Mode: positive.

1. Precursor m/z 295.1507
- main peaks (above 20% of base peak): 295.1507 [C14H24NaO5+ precursor]
- other peaks (below 20%): 263.1267 235.1303 217.1210 [C14H17O2+ (H7NaO3 lost)] 203.1055 [C13H15O2+ (CH9NaO3 lost)] 175.1107 [C12H15O+ (C2H9NaO4 lost)] 189.0897 [C12H13O2+ (C2H11NaO3 lost)] 245.1160 175.0743 [C11H11O2+ (C3H13NaO3 lost)] 189.1261 [C13H17O+ (CH7NaO4 lost)] 119.0848 [C9H11+ (C5H13NaO5 lost)] 221.9899 145.1002 [C11H13+ (C3H11NaO5 lost)] 231.1001 133.1004 [C10H13+ (C4H11NaO5 lost)] 157.1004 [C12H13+ (C2H11NaO5 lost)] 277.1428 147.1160 [C11H15+ (C3H9NaO5 lost)] 123.0796 [C8H11O+ (C6H13NaO4 lost)] 221.1139 [C11H18NaO3+ (C3H6O2 lost)] 235.0929 [C11H16NaO4+ (C3H8O lost)] 109.1005 [C8H13+ (C6H11NaO5 lost)] 161.0950 [C11H13O+ (C3H11NaO4 lost)] 109.0643 [C7H9O+ (C7H15NaO4 lost)] 185.0953 [C13H13O+ (CH11NaO4 lost)] 203.0686 277.1788 147.0795 [C10H11O+ (C4H13NaO4 lost)]
Annotation: Best ion formula, uncertain: C14H24NaO5+. Another ion of the same compound would help confirm this. Elutes at 7.3 min.

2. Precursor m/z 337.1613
- main peaks (above 20% of base peak): 337.1617 [C18H25O6+ precursor]
- other peaks (below 20%): 259.1315 [C16H19O3+ (C2H6O3 lost)] 245.1157 [C15H17O3+ (C3H8O3 lost)] 217.1209 [C14H17O2+ (C4H8O4 lost)] 305.1381 231.1365 [C15H19O2+ (C3H6O4 lost)] 59.0491 [C3H7O+] 319.1537 277.1432 287.1271 199.1107 [C14H15O+ (C4H10O5 lost)] 203.1057 [C13H15O2+ (C5H10O4 lost)] 227.1056 [C15H15O2+ (C3H10O4 lost)] 87.0799 [C5H11O+] 231.1003 [C14H15O3+ (C4H10O3 lost)] 189.0900 [C12H13O2+ (C6H12O4 lost)] 171.1157 [C13H15+ (C5H10O6 lost)] 157.0999 [C12H13+ (C6H12O6 lost)] 319.1898 241.1214 [C16H17O2+ (C2H8O4 lost)] 189.1264 [C13H17O+ (C5H8O5 lost)] 291.1592 217.0845 [C13H13O3+ (C5H12O3 lost)] 161.0952 [C11H13O+ (C7H12O5 lost)] 175.1107 [C12H15O+ (C6H10O5 lost)] 213.1258 [C15H17O+ (C3H8O5 lost)] 109.0641 [C7H9O+] 123.0797 [C8H11O+]
Annotation: Likely formula C18H24O6 ([M+H]+, ion C18H25O6+). Elutes at 7.3 min.

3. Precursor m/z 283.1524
- main peaks (above 20% of base peak): 125.0953 [C8H13O+ (C7H10O4 lost)] 223.1308 [C13H19O3+ (C2H4O2 lost)] 205.1210 [C13H17O2+ (C2H6O3 lost)] 233.1157 [C14H17O3+ (CH6O2 lost)] 107.0849 [C8H11+ (C7H12O5 lost)] 149.0588 [C9H9O2+ (C6H14O3 lost)] 181.1211 [C11H17O2+ (C4H6O3 lost)] 191.1055 [C12H15O2+ (C3H8O3 lost)] 251.1261 [C14H19O4+ (CH4O lost)] 145.1002 [C11H13+ (C4H10O5 lost)] 85.0279 [C4H5O2+ (C11H18O3 lost)] 141.0538 [C7H9O3+ (C8H14O2 lost)]
- other peaks (below 20%): 187.1106 [C13H15O+ (C2H8O4 lost)] 83.0850 [C6H11+] 139.0745 [C8H11O2+ (C7H12O3 lost)] 163.1107 [C11H15O+ (C4H8O4 lost)] 121.1004 [C9H13+ (C6H10O5 lost)] 149.0952 [C10H13O+ (C5H10O4 lost)] 177.0901 [C11H13O2+ (C4H10O3 lost)] 95.0849 [C7H11+ (C8H12O5 lost)] 81.0694 [C6H9+] 265.1382 163.0743 [C10H11O2+ (C5H12O3 lost)] 135.0797 [C9H11O+ (C6H12O4 lost)] 123.0796 [C8H11O+ (C7H12O4 lost)] 191.0691 109.1003 [C8H13+ (C7H10O5 lost)] 125.0590 [C7H9O2+ (C8H14O3 lost)]
Annotation: Likely formula C15H22O5 ([M+H]+, ion C15H23O5+). Elutes at 7.4 min.

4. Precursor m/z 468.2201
- main peaks (above 20% of base peak): 174.0665 [C11H10O2+•] 169.0122 [C7H5O5+] 175.0743 [C11H11O2+]
- other peaks (below 20%): 168.0042 [C7H4O5+•] 450.1599 81.0694 [C6H9+] 326.9487 433.1748 401.1529 159.0796 [C11H11O+] 451.1894 419.1658 300.9710 373.1589 324.0627 391.1727 327.0477 341.0632 208.0351 186.0145 341.1360 359.1476 327.1577 313.1417 342.0710 290.2460 177.0899 83.0849
Annotation: Best ion formula, uncertain: C23H34NO9+. A better scan would help confirm this. Elutes at 7.4 min.

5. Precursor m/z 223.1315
- main peaks (above 20% of base peak): 149.0225 223.1314 [C13H19O3+ precursor] 163.1107 [C11H15O+ (C2H4O2 lost)] 149.0953 [C10H13O+ (C3H6O2 lost)] 191.1054 [C12H15O2+ (CH4O lost)] 107.0849 [C8H11+ (C5H8O3 lost)] 121.1004 [C9H13+ (C4H6O3 lost)] 125.0954 [C8H13O+ (C5H6O2 lost)]
- other peaks (below 20%): 163.0744 [C10H11O2+ (C3H8O lost)] 205.1211 [C13H17O2+ (H2O lost)] 145.1004 [C11H13+ (C2H6O3 lost)] 135.0797 [C9H11O+ (C4H8O2 lost)] 191.0691 135.1160 [C10H15+ (C3H4O3 lost)] 165.0900 [C10H13O2+ (C3H6O lost)] 95.0850 [C7H11+ (C6H8O3 lost)] 181.1213 [C11H17O2+ (C2H2O lost)] 93.0693 [C7H9+ (C6H10O3 lost)] 177.1264 [C12H17O+ (CH2O2 lost)] 111.0434 [C6H7O2+ (C7H12O lost)] 123.0797 [C8H11O+ (C5H8O2 lost)] 149.1316 [C11H17+ (C2H2O3 lost)] 121.0640 [C8H9O+ (C5H10O2 lost)] 179.1055 [C11H15O2+ (C2H4O lost)] 109.1005 [C8H13+ (C5H6O3 lost)] 81.0694 [C6H9+ (C7H10O3 lost)] 149.0589 [C9H9O2+ (C4H10O lost)] 205.1575
Annotation: Ion formula C13H19O3+; adduct and structure open. Elutes at 7.4 min.

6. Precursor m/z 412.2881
- main peaks (above 20% of base peak): 145.0851 [C7H13O3+] 73.0644 [C4H9O+]
- other peaks (below 20%): 184.0722 [C9H12O4+•] 59.0491 [C3H7O+] 87.0435 [C4H7O2+] 104.1063 [C5H14NO+] 345.1679 363.1410 377.1945 317.1365 395.1638 72.0156 203.1265 [C10H19O4+] 117.0903 [C6H13O2+] 131.0695 [C6H11O3+] 377.1559 345.1305 363.1795 349.1626 303.1215 335.1469 257.1149 85.0642 317.1734 359.1836 243.1005 229.1209 327.1570
Annotation: Best ion formula, uncertain: C19H42NO8+. Elutes at 7.4 min.

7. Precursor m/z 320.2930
- main peaks (above 20% of base peak): 320.2927 [C21H38NO+ precursor] 91.0537 [C7H7+] 228.2308 [C14H30NO+ (C7H8 lost)]
- other peaks (below 20%): 58.0651 [C3H8N+] 303.1572 212.2361 [C14H30N+ (C7H8O lost)] 288.1235 257.1520 261.1104 243.1380 289.1416 285.1465 260.1292 163.0741 261.1476 201.0900 95.0851 210.2207 111.0435 187.1106 229.0852 157.1006 243.1001 233.1145 83.0850 201.1267 171.1157 289.1048
Annotation: Likely formula C21H38NO ([M]+, ion C21H38NO+). Likely class: Benzene and substituted derivatives. Elutes at 7.4 min.
Candidates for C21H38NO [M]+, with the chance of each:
  benzyl-(12-hydroxydodecyl)-dimethylazanium, C[N+](C)(CCCCCCCCCCCCO)Cc1ccccc1 (27%)
  benzyl-(2-hydroxydodecyl)-dimethylazanium, CCCCCCCCCCC(O)C[N+](C)(C)Cc1ccccc1 (4%)
  not listed (69%)

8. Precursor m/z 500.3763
- main peaks (above 20% of base peak): 59.0491 [C3H7O+] 117.0903 [C6H13O2+]
- other peaks (below 20%): 175.1319 [C9H19O3+] 233.1732 [C12H25O4+] 57.0335 [C3H5O+] 115.0747 [C6H11O2+] 483.3496 99.0798 131.0696 433.1872 101.0954 465.2133
Annotation: [M+NH4]+ of C24H50O9, probably PPG (8), CC(O)COC(C)COC(C)COC(C)COC(C)COC(C)COC(C)COC(C)CO. Likely class: Organooxygen compounds. Elutes at 7.4 min.
Candidates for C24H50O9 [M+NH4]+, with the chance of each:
  PPG (8), CC(O)COC(C)COC(C)COC(C)COC(C)COC(C)COC(C)COC(C)CO (71%)
  CC(O)COC(C)COC(C)COC(C)COCC(C)OCC(C)OCC(C)OCC(C)O (6%)
  not listed (23%)

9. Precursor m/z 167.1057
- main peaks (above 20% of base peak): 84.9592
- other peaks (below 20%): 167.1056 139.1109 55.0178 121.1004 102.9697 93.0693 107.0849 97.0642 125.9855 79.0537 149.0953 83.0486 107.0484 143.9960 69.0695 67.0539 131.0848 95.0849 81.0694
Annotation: Ion formula C10H15O2+; adduct and structure open. Some main peaks are unassigned, so the spectrum may be mixed. Elutes at 7.4 min.

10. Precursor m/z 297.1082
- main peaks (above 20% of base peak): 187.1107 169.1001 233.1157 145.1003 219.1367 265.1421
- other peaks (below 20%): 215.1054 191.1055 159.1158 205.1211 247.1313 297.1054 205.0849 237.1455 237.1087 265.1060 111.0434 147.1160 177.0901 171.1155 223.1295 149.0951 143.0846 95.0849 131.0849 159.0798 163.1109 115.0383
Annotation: Ion formula C13H22KO5+; adduct and structure open. Another ion of the same compound would help confirm this. Elutes at 7.5 min.

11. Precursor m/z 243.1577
- main peaks (above 20% of base peak): 193.1212 [C12H17O2+ (CH6O2 lost)] 147.1159 [C11H15+ (C2H8O4 lost)] 175.1107 [C12H15O+ (CH8O3 lost)] 165.1264 [C11H17O+ (C2H6O3 lost)] 229.1420 [C12H21O4+ (CH2 lost)]
- other peaks (below 20%): 157.1002 [C12H13+ (CH10O4 lost)] 211.1314 [C12H19O3+ (CH4O lost)] 225.1465 [C13H21O3+ (H2O lost)] 133.1003 [C10H13+ (C3H10O4 lost)] 81.0694 [C6H9+ (C7H14O4 lost)] 105.0693 [C8H9+ (C5H14O4 lost)] 119.0848 [C9H11+ (C4H12O4 lost)] 107.0848 [C8H11+ (C5H12O4 lost)] 123.1160 [C9H15+ (C4H8O4 lost)] 97.0642 [C6H9O+ (C7H14O3 lost)] 109.0641 [C7H9O+ (C6H14O3 lost)] 95.0848 [C7H11+ (C6H12O4 lost)] 69.0695 [C5H9+ (C8H14O4 lost)] 222.0997 123.0796 [C8H11O+ (C5H12O3 lost)] 169.0850 [C9H13O3+ (C4H10O lost)] 91.0537 [C7H7+ (C6H16O4 lost)] 207.1363 [C13H19O2+ (2 H2O lost)] 139.0746 [C8H11O2+ (C5H12O2 lost)] 151.1109 [C10H15O+ (C3H8O3 lost)] 93.0693 [C7H9+ (C6H14O4 lost)] 183.1142 109.1006 [C8H13+ (C5H10O4 lost)]
Annotation: Tentatively the lipid FA 12:2;O2 methyl ester (C13H22O4, [M+H]+). Elutes at 7.5 min.

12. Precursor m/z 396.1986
- main peaks (above 20% of base peak): 379.1705 361.1617 [C20H25O6+ (H2O + NH3 lost)] 165.0900 [C10H13O2+] 333.1678 [C19H25O5+ (CH5NO2 lost)] 361.1995 347.1470 [C19H23O6+ (CH7NO lost)] 301.1419 [C18H21O4+ (C2H9NO3 lost)] 319.1524 [C18H23O5+ (C2H7NO2 lost)] 329.1369 [C19H21O5+ (CH9NO2 lost)] 83.0486 [C5H7O+] 379.2178 347.1835 287.1266 [C17H19O4+ (C3H11NO3 lost)] 273.1465 [C17H21O3+ (C3H9NO4 lost)] 259.1315 [C16H19O3+ (C4H11NO4 lost)] 95.0849 [C7H11+] 329.1736 277.1414 [C16H21O4+ (C4H9NO3 lost)] 123.0794 [C8H11O+] 187.1105 [C13H15O+] 217.1201 [C14H17O2+ (C6H13NO5 lost)] 245.1146 301.1779 [C19H25O3+ (CH5NO4 lost)] 241.1211 315.1572 [C19H23O4+ (CH7NO3 lost)] 343.1891 199.1108 [C14H15O+ (C6H15NO6 lost)] 364.1761
Annotation: Best ion formula, uncertain: C20H30NO7+. Another ion of the same compound would help confirm this. Elutes at 7.5 min.

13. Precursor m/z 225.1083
- main peaks (above 20% of base peak): 147.1159 207.1560 151.1108 [C10H15O+ (H3NaO3 lost)] 193.1212 165.1264 175.1108 133.1004 [C10H13+ (H5NaO4 lost)] 207.1365 57.0335 [C3H5O+ (C7H13NaO3 lost)] 95.0849 [C7H11+ (C3H7NaO4 lost)] 225.1087 [C10H18NaO4+ precursor] 119.0848 [C9H11+ (CH7NaO4 lost)] 81.0694 [C6H9+ (C4H9NaO4 lost)] 165.0900 [C10H13O2+ (H5NaO2 lost)] 105.0693 [C8H9+ (C2H9NaO4 lost)] 123.0797 [C8H11O+ (C2H7NaO3 lost)] 87.0435 [C4H7O2+ (C6H11NaO2 lost)] 91.0537 [C7H7+ (C3H11NaO4 lost)] 109.1006 [C8H13+ (C2H5NaO4 lost)] 161.1316 97.0642 [C6H9O+ (C4H9NaO3 lost)]
- other peaks (below 20%): 149.0952 [C10H13O+ (H5NaO3 lost)] 107.0848 [C8H11+ (C2H7NaO4 lost)] 189.1262 67.0539 [C5H7+ (C5H11NaO4 lost)] 93.0693 [C7H9+ (C3H9NaO4 lost)] 125.0590 [C7H9O2+ (C3H9NaO2 lost)] 115.0382 [C5H7O3+ (C5H11NaO lost)]
Annotation: Likely formula C10H18O4 ([M+Na]+, ion C10H18NaO4+). Elutes at 7.5 min.

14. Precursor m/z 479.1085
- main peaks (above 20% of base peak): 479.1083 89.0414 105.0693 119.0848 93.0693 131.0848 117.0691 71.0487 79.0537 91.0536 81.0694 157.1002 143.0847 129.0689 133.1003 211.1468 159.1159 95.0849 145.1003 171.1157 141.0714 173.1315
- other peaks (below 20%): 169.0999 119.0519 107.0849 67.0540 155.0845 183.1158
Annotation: Small ions: 173.1315 C13H17+, 171.1157 C13H15+, 169.0999 C13H13+, 159.1159 C12H15+, 157.1002 C12H13+, 155.0845 C12H11+, 145.1003 C11H13+, 143.0847 C11H11+, 133.1003 C10H13+, 131.0848 C10H11+, 129.0689 C10H9+, 119.0848 C9H11+, 117.0691 C9H9+, 107.0849 C8H11+, 105.0693 C8H9+, 95.0849 C7H11+, 93.0693 C7H9+, 91.0536 C7H7+, 81.0694 C6H9+, 79.0537 C6H7+, 71.0487 C4H7O+, 67.0540 C5H7+. Candidate ion formulas, none certain: C21H23N2O9S+ 0.12. Elutes at 7.6 min.

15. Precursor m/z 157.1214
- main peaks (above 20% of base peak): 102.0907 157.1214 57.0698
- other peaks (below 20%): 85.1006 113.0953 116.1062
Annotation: Best ion formula, uncertain: C9H17O2+. Some main peaks are unassigned, so the spectrum may be mixed. Elutes at 7.6 min.

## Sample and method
Source given for the study: environmental samples
Sample: method: laboratory 30; material: marine dissolved organic matter, PPL extract; extract: PPL solid-phase extraction
Title: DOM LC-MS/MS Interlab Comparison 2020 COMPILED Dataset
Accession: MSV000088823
